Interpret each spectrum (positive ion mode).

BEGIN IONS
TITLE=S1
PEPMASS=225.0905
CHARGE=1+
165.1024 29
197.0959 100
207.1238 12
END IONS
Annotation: Formula candidates: C15H13O2+, score 0.82. If right, neutral C15H12O2, [M+H]+. Losses from the precursor: CO to 197.0959. Observed at 265 s.

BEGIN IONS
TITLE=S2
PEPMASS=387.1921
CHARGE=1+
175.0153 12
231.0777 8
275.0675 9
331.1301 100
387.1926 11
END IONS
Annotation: Formula candidates: C19H32O6P+, score 0.45. Losses from the precursor: C4H8 to 331.1301. Observed at 268 s.

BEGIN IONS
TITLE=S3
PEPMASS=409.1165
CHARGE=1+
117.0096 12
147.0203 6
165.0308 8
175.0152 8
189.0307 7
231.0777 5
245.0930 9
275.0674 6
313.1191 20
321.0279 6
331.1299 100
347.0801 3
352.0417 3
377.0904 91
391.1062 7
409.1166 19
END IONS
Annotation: Likely metal adduct ion. Observed at 266 s.

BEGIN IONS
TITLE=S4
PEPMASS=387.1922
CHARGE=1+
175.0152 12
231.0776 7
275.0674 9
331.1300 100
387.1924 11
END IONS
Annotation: Formula candidates: C19H32O6P+, score 0.41. Losses from the precursor: C4H8 to 331.1300. Observed at 259 s.

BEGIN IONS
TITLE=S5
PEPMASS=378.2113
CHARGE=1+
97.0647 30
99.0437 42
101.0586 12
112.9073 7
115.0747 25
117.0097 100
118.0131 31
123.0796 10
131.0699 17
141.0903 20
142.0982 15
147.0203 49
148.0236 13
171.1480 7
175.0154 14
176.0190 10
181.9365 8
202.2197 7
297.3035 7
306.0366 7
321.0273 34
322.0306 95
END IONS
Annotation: Tentative composition C17H32NO8+. A better scan would help confirm this. Observed at 261 s.

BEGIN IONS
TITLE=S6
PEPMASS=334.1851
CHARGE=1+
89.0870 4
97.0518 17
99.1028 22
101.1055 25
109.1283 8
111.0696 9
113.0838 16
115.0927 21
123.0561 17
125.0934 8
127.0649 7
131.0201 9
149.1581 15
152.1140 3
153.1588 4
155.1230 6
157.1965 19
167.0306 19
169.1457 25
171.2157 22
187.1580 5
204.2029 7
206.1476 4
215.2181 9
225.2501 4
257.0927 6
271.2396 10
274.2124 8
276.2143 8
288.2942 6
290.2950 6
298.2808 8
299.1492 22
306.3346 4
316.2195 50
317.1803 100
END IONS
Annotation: Tentative composition C15H28NO7+. A better scan would help confirm this. Observed at 263 s.

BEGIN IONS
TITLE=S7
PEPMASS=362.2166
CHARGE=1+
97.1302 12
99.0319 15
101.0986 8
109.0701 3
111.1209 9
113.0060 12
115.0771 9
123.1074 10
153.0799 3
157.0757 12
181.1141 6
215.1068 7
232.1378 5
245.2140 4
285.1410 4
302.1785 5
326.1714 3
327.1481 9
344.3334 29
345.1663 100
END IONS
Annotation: Composition C17H32NO7+; not identified further. A better scan would help confirm this. Some main peaks are unassigned, so the spectrum may be mixed. Observed at 262 s.

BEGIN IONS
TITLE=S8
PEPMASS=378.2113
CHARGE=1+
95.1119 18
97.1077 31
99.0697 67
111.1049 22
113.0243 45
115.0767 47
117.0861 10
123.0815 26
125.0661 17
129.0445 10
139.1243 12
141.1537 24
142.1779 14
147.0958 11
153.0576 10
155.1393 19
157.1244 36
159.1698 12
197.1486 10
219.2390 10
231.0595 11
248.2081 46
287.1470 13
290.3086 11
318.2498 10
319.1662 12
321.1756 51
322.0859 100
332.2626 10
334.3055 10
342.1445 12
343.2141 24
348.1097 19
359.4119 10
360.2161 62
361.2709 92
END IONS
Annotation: Tentative composition C17H32NO8+. A better scan would help confirm this. Observed at 262 s.

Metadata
Species: Homo sapiens
Acquired on: LTQ Velos ETD
Material: blood plasma
Method: LC-MS/MS lipidomics positive mode
Clinical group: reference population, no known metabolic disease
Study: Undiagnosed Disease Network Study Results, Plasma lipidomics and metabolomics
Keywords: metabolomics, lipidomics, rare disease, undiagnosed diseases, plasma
